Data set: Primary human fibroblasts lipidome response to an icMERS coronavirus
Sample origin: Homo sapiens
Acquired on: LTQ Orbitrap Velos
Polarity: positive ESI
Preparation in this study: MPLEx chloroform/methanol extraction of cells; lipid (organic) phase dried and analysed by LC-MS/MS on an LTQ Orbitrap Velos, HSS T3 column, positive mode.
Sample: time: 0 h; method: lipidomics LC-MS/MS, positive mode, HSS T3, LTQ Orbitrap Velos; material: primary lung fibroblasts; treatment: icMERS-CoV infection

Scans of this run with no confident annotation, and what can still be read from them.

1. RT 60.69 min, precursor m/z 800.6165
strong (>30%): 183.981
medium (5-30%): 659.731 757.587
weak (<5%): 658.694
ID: Ion formula probably C45H87NO8P+. A better scan would help confirm this.

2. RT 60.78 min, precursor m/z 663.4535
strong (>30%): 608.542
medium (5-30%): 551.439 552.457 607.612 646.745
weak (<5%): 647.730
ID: Ion formula C42H64O4P+; adduct and structure open. A better scan would help confirm this. Much of the strong signal is not assigned to this ion.

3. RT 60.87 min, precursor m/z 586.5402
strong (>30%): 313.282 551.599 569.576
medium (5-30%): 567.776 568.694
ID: Ion formula probably C35H72NO5+. A better scan would help confirm this. Much of the strong signal is not assigned to this ion.
